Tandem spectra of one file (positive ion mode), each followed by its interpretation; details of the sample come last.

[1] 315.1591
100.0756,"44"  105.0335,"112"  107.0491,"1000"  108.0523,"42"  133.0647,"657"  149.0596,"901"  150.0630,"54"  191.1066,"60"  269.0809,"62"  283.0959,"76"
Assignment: [M+H]+ of C19H22O4; probably Platyphyllonol, O=C(CCc1ccc(O)cc1)CC(O)CCc1ccc(O)cc1 or a near isomer. Class: Diarylheptanoids. Confidence 0.82. Retention 4.1 min.
Chance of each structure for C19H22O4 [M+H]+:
- Platyphyllonol, O=C(CCc1ccc(O)cc1)CC(O)CCc1ccc(O)cc1 0.18
- something else 0.82
Peak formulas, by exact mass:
- 105.0335 C7H5O+
- 107.0491 C7H7O+
- 133.0647 C9H9O+
- 149.0596 C9H9O2+
- 191.1066 C12H15O2+

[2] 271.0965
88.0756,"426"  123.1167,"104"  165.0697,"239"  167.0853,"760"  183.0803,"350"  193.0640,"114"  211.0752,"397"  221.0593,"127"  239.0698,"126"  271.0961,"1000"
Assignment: Ion C16H15O4+, likely [M+H]+ of C16H14O4; structure open. Confidence 0.88. Retention 4.2 min.
Chance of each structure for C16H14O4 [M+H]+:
- COc1cc(C=Cc2ccc(O)c(C=O)c2)ccc1O 0.12
- COc1cc(C=Cc2ccc(O)cc2)cc(C=O)c1O (in silico) 0.05
- something else 0.83
Peak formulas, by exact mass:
- 165.0697 C13H9+
- 167.0853 C13H11+
- 183.0803 C13H11O+ (C3H4O3 lost)
- 193.0640 C14H9O+ (C2H6O3 lost)
- 211.0752 C14H11O2+ (C2H4O2 lost)
- 221.0593 C15H9O2+ (CH6O2 lost)
- 239.0698 C15H11O3+ (CH4O lost)
- 271.0961 precursor

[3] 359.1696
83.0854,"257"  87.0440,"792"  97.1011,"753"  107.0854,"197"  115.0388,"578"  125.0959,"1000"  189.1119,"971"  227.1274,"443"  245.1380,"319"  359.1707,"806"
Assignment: Tentative composition C17H27O8+. Retention 4.0 min.
Peak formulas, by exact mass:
- 83.0854 C6H11+
- 87.0440 C4H7O2+
- 97.1011 C7H13+
- 107.0854 C8H11+
- 115.0388 C5H7O3+
- 125.0959 C8H13O+
- 189.1119 C9H17O4+
- 227.1274 C12H19O4+
- 245.1380 C12H21O5+
- 359.1707 precursor

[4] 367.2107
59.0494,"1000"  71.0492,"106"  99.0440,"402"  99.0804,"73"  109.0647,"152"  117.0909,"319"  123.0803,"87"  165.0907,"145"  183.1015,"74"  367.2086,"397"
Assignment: Tentative composition C20H31O6+. This scan alone may not settle the call. Confidence 0.90. Retention 4.1 min.
Peak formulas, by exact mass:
- 59.0494 C3H7O+
- 71.0492 C4H7O+
- 99.0440 C5H7O2+
- 99.0804 C6H11O+
- 109.0647 C7H9O+
- 117.0909 C6H13O2+
- 123.0803 C8H11O+
- 165.0907 C10H13O2+
- 183.1015 C10H15O3+
- 367.2086 precursor

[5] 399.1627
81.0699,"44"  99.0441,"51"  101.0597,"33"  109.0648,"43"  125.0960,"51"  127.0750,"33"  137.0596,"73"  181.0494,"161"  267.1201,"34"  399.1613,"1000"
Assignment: Tentative composition C17H28NaO9+. This scan alone may not settle the call. Confidence 0.63. Retention 4.0 min.
Peak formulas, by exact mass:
- 81.0699 C6H9+
- 99.0441 C5H7O2+
- 101.0597 C5H9O2+
- 109.0648 C7H9O+
- 125.0960 C8H13O+
- 127.0750 C7H11O2+
- 137.0596 C8H9O2+
- 181.0494 C9H9O4+
- 267.1201 C12H20NaO5+
- 399.1613 precursor

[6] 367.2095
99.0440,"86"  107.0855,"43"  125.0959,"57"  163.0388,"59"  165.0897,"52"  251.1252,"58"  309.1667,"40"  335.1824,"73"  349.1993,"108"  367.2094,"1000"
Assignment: Ion C18H32NaO6+, likely [M+Na]+ of C18H32O6; structure open. This scan alone may not settle the call. Confidence 0.83. Retention 4.0 min.
Chance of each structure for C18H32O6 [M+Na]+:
- delta14-9-PhytoF, CCC(O)C=CC(O)C1CC(O)C(CCCCCCCC(=O)O)O1 0.07
- delta10-13-PhytoF, CCC1OC(C(O)C=CC(O)CCCCCCCC(=O)O)CC1O 0.04
- FA 18:2+4O, CCC(O)C1CC(O)C(C=CC(O)CCCCCCCC(=O)O)O1 0.03
- delta14-10-PhytoF, CCC(O)C=CC1OC(C(O)CCCCCCCC(=O)O)CC1O 0.03
- something else 0.83
Peak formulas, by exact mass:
- 99.0440 C5H7O2+
- 107.0855 C8H11+
- 125.0959 C8H13O+
- 163.0388 C9H7O3+
- 251.1252 C12H20NaO4+
- 309.1667 C15H26NaO5+ (C3H6O lost)
- 335.1824 C17H28NaO5+ (CH4O lost)
- 349.1993 C18H30NaO5+ (H2O lost)
- 367.2094 precursor

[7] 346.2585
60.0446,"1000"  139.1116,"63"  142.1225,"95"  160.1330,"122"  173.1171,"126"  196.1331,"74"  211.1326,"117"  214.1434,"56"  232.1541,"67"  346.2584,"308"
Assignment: Tentative composition C18H36NO5+. This scan alone may not settle the call. Confidence 0.73. Retention 4.0 min.
Peak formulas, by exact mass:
- 60.0446 C2H6NO+
- 139.1116 C9H15O+
- 142.1225 C8H16NO+
- 160.1330 C8H18NO2+
- 173.1171 C9H17O3+
- 214.1434 C11H20NO3+
- 232.1541 C11H22NO4+
- 346.2584 precursor

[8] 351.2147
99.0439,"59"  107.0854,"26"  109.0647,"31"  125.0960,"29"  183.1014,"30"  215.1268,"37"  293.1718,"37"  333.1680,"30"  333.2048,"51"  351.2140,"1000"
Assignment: Precursor loses H2O to 333.2048. By mass alone: 125.0960 C8H13O+, 109.0647 C7H9O+, 107.0854 C8H11+, 99.0439 C5H7O2+. Retention 4.0 min.

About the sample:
Source given for the study: built environment
Mass spectrometer: Q Exactive
Preparation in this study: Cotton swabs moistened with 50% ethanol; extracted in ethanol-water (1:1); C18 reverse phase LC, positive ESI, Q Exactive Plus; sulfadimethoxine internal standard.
Sample metadata: method: C18 positive ESI Q Exactive Plus; material: plastic surface swab; setting: research building; extract: 50% ethanol; surface location: elevator_floorButton
Study: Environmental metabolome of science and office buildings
Keywords: built environment
